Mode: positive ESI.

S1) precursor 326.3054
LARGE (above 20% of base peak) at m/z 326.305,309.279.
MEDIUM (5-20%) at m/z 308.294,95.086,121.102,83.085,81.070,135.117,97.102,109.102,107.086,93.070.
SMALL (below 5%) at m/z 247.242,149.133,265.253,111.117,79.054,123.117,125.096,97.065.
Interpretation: Tentatively the lipid NAE 18:1 (C20H39NO2, [M+H]+). (p = 0.53). RT = 604 s.
Fragment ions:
  79.054 C6H7+
  81.070 C6H9+
  83.085 C6H11+
  93.070 C7H9+
  95.086 C7H11+
  97.065 C6H9O+
  97.102 C7H13+
  107.086 C8H11+
  109.102 C8H13+
  111.117 C8H15+
  121.102 C9H13+
  123.117 C9H15+
  125.096 C8H13O+
  135.117 C10H15+
  149.133 C11H17+
  247.242 C18H31+ loss of C2H9NO2
  265.253 C18H33O+ loss of C2H7NO
  308.294 C20H38NO+ loss of H2O
  309.279 C20H37O2+ loss of NH3
  326.305 C20H40NO2+ (precursor)

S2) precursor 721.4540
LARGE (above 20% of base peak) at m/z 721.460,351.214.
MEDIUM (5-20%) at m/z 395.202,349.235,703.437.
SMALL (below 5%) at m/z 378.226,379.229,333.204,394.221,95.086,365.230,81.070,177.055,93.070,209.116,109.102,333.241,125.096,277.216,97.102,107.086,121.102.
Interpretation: Fragments with one fitting formula: 125.096 C8H13O+, 121.102 C9H13+, 109.102 C8H13+, 107.086 C8H11+, 97.102 C7H13+, 95.086 C7H11+, 93.070 C7H9+, 81.070 C6H9+. No confident formula. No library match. RT = 604 s

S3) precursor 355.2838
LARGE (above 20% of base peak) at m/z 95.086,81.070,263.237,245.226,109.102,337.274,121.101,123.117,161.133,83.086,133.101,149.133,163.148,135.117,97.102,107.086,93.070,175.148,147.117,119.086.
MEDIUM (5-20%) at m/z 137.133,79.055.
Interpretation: Likely formula C21H38O4 ([M+H]+, ion C21H39O4+). (p = 0.95). RT = 605 s.
Fragment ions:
  79.055 C6H7+
  81.070 C6H9+
  83.086 C6H11+
  93.070 C7H9+
  95.086 C7H11+
  97.102 C7H13+
  107.086 C8H11+
  109.102 C8H13+
  119.086 C9H11+
  121.101 C9H13+
  123.117 C9H15+
  133.101 C10H13+
  135.117 C10H15+
  137.133 C10H17+
  147.117 C11H15+
  149.133 C11H17+
  161.133 C12H17+
  163.148 C12H19+
  175.148 C13H19+
  245.226 C18H29+
  263.237 C18H31O+ loss of C3H8O3
  337.274 C21H37O3+ loss of H2O

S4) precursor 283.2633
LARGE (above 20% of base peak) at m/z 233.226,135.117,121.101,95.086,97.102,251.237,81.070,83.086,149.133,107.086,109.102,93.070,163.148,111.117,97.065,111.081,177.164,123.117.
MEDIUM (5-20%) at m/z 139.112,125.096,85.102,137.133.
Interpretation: Composition C18H35O2+; not identified further. Likely class: Fatty Acyls. (p = 1.00). RT = 610 s.
Fragment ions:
  81.070 C6H9+
  83.086 C6H11+
  85.102 C6H13+
  93.070 C7H9+
  95.086 C7H11+
  97.065 C6H9O+
  97.102 C7H13+
  107.086 C8H11+
  109.102 C8H13+
  111.081 C7H11O+
  111.117 C8H15+
  121.101 C9H13+
  123.117 C9H15+
  125.096 C8H13O+
  135.117 C10H15+
  137.133 C10H17+
  139.112 C9H15O+
  149.133 C11H17+
  233.226 C17H29+ loss of CH6O2
  251.237 C17H31O+ loss of CH4O

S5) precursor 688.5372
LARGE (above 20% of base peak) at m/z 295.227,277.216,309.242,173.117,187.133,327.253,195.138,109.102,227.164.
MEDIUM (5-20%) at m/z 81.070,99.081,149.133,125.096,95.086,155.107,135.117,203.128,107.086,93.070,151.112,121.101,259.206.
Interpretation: Formula candidates: C38H74NO9+ 0.74. Top candidate: [M+H]+ of C38H73NO9. If C38H74NO9+: assigned ions: 327.253 C19H35O4+, 309.242 C19H33O3+, 295.227 C18H31O3+, 277.216 C18H29O2+, 259.206 C18H27O+, 227.164 C13H23O3+, 203.128 C10H19O4+, 195.138 C12H19O2+, 187.133 C10H19O3+, 173.117 C9H17O3+, 155.107 C9H15O2+, 151.112 C10H15O+, 149.133 C11H17+, 135.117 C10H15+, 125.096 C8H13O+, 121.101 C9H13+, 109.102 C8H13+, 107.086 C8H11+, 99.081 C6H11O+, 95.086 C7H11+, 93.070 C7H9+, 81.070 C6H9+. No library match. RT = 611 s

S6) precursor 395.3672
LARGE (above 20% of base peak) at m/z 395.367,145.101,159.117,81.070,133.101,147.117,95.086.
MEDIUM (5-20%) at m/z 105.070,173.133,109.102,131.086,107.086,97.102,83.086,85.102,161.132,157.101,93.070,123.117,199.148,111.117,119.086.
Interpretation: Best ion formula, uncertain: C29H47+. Likely class: Steroids and steroid derivatives. (p = 0.88). RT = 612 s.
Ranked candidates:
  Ikshusterol, CCC(CCC(C)C1CCC2C3C(O)C=C4CC(O)CCC4(C)C3CCC12C)C(C)C as [M+H-2H2O]+ (0.19)
  Stigmast-4-ene-3,6-diol, CCC(CCC(C)C1CCC2C3CC(O)C4=CC(O)CCC4(C)C3CCC12C)C(C)C as [M+H-2H2O]+ (0.04)
  CCC(CCC(C)C1CCC2C3C=CC4=CC=CCC4(C)C3CCC12C)C(C)C as [M+H]+ (0.04)
  not listed (0.73)
Fragment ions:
  81.070 C6H9+
  83.086 C6H11+
  85.102 C6H13+
  93.070 C7H9+
  95.086 C7H11+
  97.102 C7H13+
  105.070 C8H9+
  107.086 C8H11+
  109.102 C8H13+
  111.117 C8H15+
  119.086 C9H11+
  123.117 C9H15+
  131.086 C10H11+
  133.101 C10H13+
  145.101 C11H13+
  147.117 C11H15+
  157.101 C12H13+
  159.117 C12H15+
  161.132 C12H17+
  173.133 C13H17+
  199.148 C15H19+
  395.367 C29H47+ (precursor)

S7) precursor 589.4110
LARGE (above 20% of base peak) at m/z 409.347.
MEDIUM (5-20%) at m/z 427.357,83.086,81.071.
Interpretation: Likely formula C35H56O7 ([M+H]+, ion C35H57O7+). Likely class: Steroids and steroid derivatives. This scan alone may not settle the call. (p = 0.88). RT = 612 s.
Ranked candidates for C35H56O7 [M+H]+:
  CCC(C=CC(C)C1CCC2C3C(=O)C=C4CC(OC5OC(CO)C(O)C(O)C5O)CCC4(C)C3CCC12C)C(C)C (0.36)
  COC12CC=C3C(=CCC4(C)C3CCC4C(C)C=CC(C)C(C)C)C1(C)CCC(OC1OC(CO)C(O)C(O)C1O)C2 (0.04)
  not listed (0.60)
Fragment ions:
  81.071 C6H9+
  83.086 C6H11+
  409.347 C29H45O+
  427.357 C29H47O2+

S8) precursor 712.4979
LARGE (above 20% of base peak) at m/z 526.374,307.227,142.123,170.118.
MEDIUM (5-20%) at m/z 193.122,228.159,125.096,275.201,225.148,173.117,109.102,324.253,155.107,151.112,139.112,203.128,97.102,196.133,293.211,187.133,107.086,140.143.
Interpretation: Best ion formula, uncertain: C39H70NO10+. (p = 0.87). RT = 613 s.
Fragment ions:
  97.102 C7H13+
  107.086 C8H11+
  109.102 C8H13+
  125.096 C8H13O+
  139.112 C9H15O+
  140.143 C9H18N+
  142.123 C8H16NO+
  151.112 C10H15O+
  155.107 C9H15O2+
  170.118 C9H16NO2+
  173.117 C9H17O3+
  187.133 C10H19O3+
  193.122 C12H17O2+
  196.133 C11H18NO2+
  203.128 C10H19O4+
  225.148 C13H21O3+
  228.159 C12H22NO3+
  275.201 C18H27O2+
  293.211 C18H29O3+
  307.227 C19H31O3+
  324.253 C19H34NO3+
  526.374 C29H52NO7+

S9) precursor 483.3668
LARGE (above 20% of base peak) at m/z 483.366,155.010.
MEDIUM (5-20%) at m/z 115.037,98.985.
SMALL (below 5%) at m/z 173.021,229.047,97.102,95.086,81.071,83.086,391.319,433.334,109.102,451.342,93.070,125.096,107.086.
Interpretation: Fragments with one fitting formula: 109.102 C8H13+, 97.102 C7H13+, 95.086 C7H11+, 83.086 C6H11+, 81.071 C6H9+. Formula candidates: C26H52NaO6+ 0.22. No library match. RT = 613 s

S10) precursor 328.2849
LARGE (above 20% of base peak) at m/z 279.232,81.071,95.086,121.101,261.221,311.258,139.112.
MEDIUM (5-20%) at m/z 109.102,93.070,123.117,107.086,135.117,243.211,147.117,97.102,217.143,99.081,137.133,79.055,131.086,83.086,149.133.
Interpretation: Likely formula C19H34O3 ([M+NH4]+, ion C19H38NO3+). (p = 0.91). RT = 614 s.
Fragment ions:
  79.055 C6H7+
  81.071 C6H9+
  83.086 C6H11+
  93.070 C7H9+
  95.086 C7H11+
  97.102 C7H13+
  99.081 C6H11O+
  107.086 C8H11+
  109.102 C8H13+
  121.101 C9H13+
  123.117 C9H15+
  131.086 C10H11+
  135.117 C10H15+
  137.133 C10H17+
  139.112 C9H15O+
  147.117 C11H15+
  149.133 C11H17+
  243.211 C18H27+ loss of CH11NO3
  261.221 C18H29O+ loss of CH9NO2
  279.232 C18H31O2+ loss of CH7NO
  311.258 C19H35O3+ loss of NH3

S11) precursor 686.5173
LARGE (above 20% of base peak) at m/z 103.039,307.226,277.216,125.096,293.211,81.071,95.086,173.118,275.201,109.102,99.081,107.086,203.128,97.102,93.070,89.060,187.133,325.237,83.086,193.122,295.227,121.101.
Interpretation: Fragments with one fitting formula: 125.096 C8H13O+, 121.101 C9H13+, 109.102 C8H13+, 107.086 C8H11+, 103.039 C4H7O3+, 99.081 C6H11O+, 97.102 C7H13+, 95.086 C7H11+, 93.070 C7H9+, 89.060 C4H9O2+, 83.086 C6H11+, 81.071 C6H9+. Often a marker: 89.060 (polyethylene glycol unit); isomers are possible. Formula candidates: C38H72NO9+ 0.24. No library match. RT = 614 s

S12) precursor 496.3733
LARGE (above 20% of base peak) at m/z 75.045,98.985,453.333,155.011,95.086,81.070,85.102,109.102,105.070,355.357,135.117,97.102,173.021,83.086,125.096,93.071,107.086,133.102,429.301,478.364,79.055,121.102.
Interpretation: Tentatively the lipid LPE O-20:0 (C25H54NO6P, [M+H]+). (p = 0.55). RT = 614 s.
Fragment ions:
  75.045 C3H7O2+
  79.055 C6H7+
  81.070 C6H9+
  83.086 C6H11+
  85.102 C6H13+
  93.071 C7H9+
  95.086 C7H11+
  97.102 C7H13+
  98.985 H4O4P+
  105.070 C8H9+
  107.086 C8H11+
  109.102 C8H13+
  121.102 C9H13+
  125.096 C8H13O+
  133.102 C10H13+
  135.117 C10H15+
  155.011 C3H8O5P+
  173.021 C3H10O6P+
  355.357 C23H47O2+
  453.333 C23H50O6P+ loss of C2H5N
  478.364 C25H53NO5P+ loss of H2O

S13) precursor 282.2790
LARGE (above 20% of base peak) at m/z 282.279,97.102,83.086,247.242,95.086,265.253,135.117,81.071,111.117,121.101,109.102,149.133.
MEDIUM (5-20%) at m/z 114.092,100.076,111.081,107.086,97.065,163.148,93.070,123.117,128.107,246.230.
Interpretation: Tentatively the lipid FA 18:1 amide (C18H35NO, [M+H]+). (p = 0.52). RT = 616 s.
Fragment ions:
  81.071 C6H9+
  83.086 C6H11+
  93.070 C7H9+
  95.086 C7H11+
  97.065 C6H9O+
  97.102 C7H13+
  100.076 C5H10NO+
  107.086 C8H11+
  109.102 C8H13+
  111.081 C7H11O+
  111.117 C8H15+
  114.092 C6H12NO+
  121.101 C9H13+
  123.117 C9H15+
  128.107 C7H14NO+
  135.117 C10H15+
  149.133 C11H17+
  247.242 C18H31+ loss of H2O + NH3
  265.253 C18H33O+ loss of NH3
  282.279 C18H36NO+ (precursor)

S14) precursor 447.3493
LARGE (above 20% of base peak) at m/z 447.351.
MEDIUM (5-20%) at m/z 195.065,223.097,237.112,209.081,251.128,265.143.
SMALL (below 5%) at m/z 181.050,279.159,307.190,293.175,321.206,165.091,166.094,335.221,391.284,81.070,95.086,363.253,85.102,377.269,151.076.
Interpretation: Fragments with one fitting formula: 95.086 C7H11+, 85.102 C6H13+, 81.070 C6H9+. Formula candidates: C28H47O4+ 0.47. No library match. RT = 617 s

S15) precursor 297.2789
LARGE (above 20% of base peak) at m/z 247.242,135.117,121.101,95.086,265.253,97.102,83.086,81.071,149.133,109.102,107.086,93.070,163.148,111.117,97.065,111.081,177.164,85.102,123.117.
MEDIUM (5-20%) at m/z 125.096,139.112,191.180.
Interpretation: Likely formula C19H36O2 ([M+H]+, ion C19H37O2+). Likely class: Fatty Acyls. (p = 0.84). RT = 620 s.
Fragment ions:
  81.071 C6H9+
  83.086 C6H11+
  85.102 C6H13+
  93.070 C7H9+
  95.086 C7H11+
  97.065 C6H9O+
  97.102 C7H13+
  107.086 C8H11+
  109.102 C8H13+
  111.081 C7H11O+
  111.117 C8H15+
  121.101 C9H13+
  123.117 C9H15+
  125.096 C8H13O+
  135.117 C10H15+
  139.112 C9H15O+
  149.133 C11H17+
  163.148 C12H19+
  247.242 C18H31+ loss of CH6O2
  265.253 C18H33O+ loss of CH4O

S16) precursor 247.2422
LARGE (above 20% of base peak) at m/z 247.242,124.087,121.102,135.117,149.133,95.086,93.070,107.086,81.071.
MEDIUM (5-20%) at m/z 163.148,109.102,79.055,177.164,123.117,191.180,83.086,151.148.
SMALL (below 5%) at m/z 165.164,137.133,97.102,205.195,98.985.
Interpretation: Composition C18H31+; not identified further. (p = 1.00). RT = 621 s.
Fragment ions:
  79.055 C6H7+
  81.071 C6H9+
  83.086 C6H11+
  93.070 C7H9+
  95.086 C7H11+
  97.102 C7H13+
  107.086 C8H11+
  109.102 C8H13+
  121.102 C9H13+
  123.117 C9H15+
  135.117 C10H15+
  137.133 C10H17+
  149.133 C11H17+ loss of C7H14
  151.148 C11H19+ loss of C7H12
  163.148 C12H19+ loss of C6H12
  165.164 C12H21+ loss of C6H10
  177.164 C13H21+ loss of C5H10
  191.180 C14H23+ loss of C4H8
  205.195 C15H25+ loss of C3H6
  247.242 C18H31+ (precursor)

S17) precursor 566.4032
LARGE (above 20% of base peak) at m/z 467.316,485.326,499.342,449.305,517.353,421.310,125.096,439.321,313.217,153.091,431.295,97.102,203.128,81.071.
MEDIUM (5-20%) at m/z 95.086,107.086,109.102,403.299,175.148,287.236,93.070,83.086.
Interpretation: Fragments with one fitting formula: 125.096 C8H13O+, 109.102 C8H13+, 107.086 C8H11+, 97.102 C7H13+, 95.086 C7H11+, 93.070 C7H9+, 83.086 C6H11+, 81.071 C6H9+. Formula candidates: C32H56NO7+ 0.25. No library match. RT = 624 s

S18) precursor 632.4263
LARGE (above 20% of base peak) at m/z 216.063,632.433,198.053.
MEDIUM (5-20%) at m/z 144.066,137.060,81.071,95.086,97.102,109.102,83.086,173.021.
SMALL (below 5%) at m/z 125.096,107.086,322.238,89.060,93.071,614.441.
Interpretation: Fragments with one fitting formula: 144.066 C6H10NO3+, 109.102 C8H13+, 97.102 C7H13+, 95.086 C7H11+, 83.086 C6H11+, 81.071 C6H9+. Formula candidates: C33H63NO8P+ 0.21; C35H58N3O7+ 0.09. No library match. RT = 624 s

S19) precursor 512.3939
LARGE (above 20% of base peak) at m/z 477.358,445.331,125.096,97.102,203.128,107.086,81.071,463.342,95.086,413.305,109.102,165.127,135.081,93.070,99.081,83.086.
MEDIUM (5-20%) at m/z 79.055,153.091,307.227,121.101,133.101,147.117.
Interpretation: Likely formula C29H50O6 ([M+NH4]+, ion C29H54NO6+). This scan alone may not settle the call. (p = 0.78). RT = 627 s.
Fragment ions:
  79.055 C6H7+
  81.071 C6H9+
  83.086 C6H11+
  93.070 C7H9+
  95.086 C7H11+
  97.102 C7H13+
  99.081 C6H11O+
  107.086 C8H11+
  109.102 C8H13+
  121.101 C9H13+
  125.096 C8H13O+
  133.101 C10H13+
  135.081 C9H11O+
  147.117 C11H15+
  153.091 C9H13O2+
  165.127 C11H17O+
  203.128 C10H19O4+
  307.227 C19H31O3+
  413.305 C27H41O3+ loss of C2H13NO3
  445.331 C28H45O4+ loss of CH9NO2
  463.342 C28H47O5+ loss of CH7NO
  477.358 C29H49O5+ loss of H2O + NH3

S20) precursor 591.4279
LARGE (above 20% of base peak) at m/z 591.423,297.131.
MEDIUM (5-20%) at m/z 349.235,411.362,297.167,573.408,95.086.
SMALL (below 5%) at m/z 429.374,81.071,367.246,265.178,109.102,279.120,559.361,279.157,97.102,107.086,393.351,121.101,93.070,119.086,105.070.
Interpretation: Fragments with one fitting formula: 121.101 C9H13+, 119.086 C9H11+, 109.102 C8H13+, 107.086 C8H11+, 105.070 C8H9+, 97.102 C7H13+, 95.086 C7H11+, 93.070 C7H9+, 81.071 C6H9+. No confident formula. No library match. RT = 628 s

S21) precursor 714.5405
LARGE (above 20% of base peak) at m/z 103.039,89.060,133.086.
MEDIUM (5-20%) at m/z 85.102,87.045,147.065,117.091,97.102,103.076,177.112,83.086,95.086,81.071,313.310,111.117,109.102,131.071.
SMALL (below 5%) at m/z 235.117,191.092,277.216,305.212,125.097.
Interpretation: [M+NH4]+ of C36H72O12; a weak lead is CCCCCCCCCCCCCCCCOCCOCCOCCOCCOCCOCCOCCOCCOCCOCC(=O)O or something close to it. (p = 0.52). RT = 635 s.
Ranked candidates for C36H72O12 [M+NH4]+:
  CCCCCCCCCCCCCCCCOCCOCCOCCOCCOCCOCCOCCOCCOCCOCC(=O)O (0.52)
  not listed (0.48)
Fragment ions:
  81.071 C6H9+
  83.086 C6H11+
  85.102 C6H13+
  87.045 C4H7O2+
  89.060 C4H9O2+
  95.086 C7H11+
  97.102 C7H13+
  103.039 C4H7O3+
  103.076 C5H11O2+
  109.102 C8H13+
  111.117 C8H15+
  117.091 C6H13O2+
  125.097 C8H13O+
  131.071 C6H11O3+
  133.086 C6H13O3+
  147.065 C6H11O4+
  177.112 C8H17O4+
  191.092 C8H15O5+
  277.216 C18H29O2+
  305.212 C19H29O3+
  313.310 C20H41O2+

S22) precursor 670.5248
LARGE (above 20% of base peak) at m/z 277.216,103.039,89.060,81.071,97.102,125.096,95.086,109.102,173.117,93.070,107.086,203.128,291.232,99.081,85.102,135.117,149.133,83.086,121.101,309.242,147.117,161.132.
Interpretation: Formula candidates: C38H72NO8+ 0.84. Top candidate: [M+H]+ of C38H71NO8. If C38H72NO8+: main product ions: 309.242 C19H33O3+, 291.232 C19H31O2+, 277.216 C18H29O2+, 203.128 C10H19O4+, 173.117 C9H17O3+, 161.132 C12H17+, 149.133 C11H17+, 147.117 C11H15+, 135.117 C10H15+, 125.096 C8H13O+, 121.101 C9H13+, 109.102 C8H13+, 107.086 C8H11+, 103.039 C4H7O3+, 99.081 C6H11O+, 97.102 C7H13+, 95.086 C7H11+, 93.070 C7H9+, 85.102 C6H13+, 83.086 C6H11+, 81.071 C6H9+. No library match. RT = 636 s

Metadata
Organism: Mus musculus
Mass spectrometer: Q Exactive
Preparation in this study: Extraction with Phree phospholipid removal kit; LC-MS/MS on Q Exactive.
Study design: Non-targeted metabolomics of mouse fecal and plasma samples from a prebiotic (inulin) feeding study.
Material: feces
Extract: Phree phospholipid removal kit
Treatment: inulin prebiotic
Dataset: Plasma and Fecal Samples
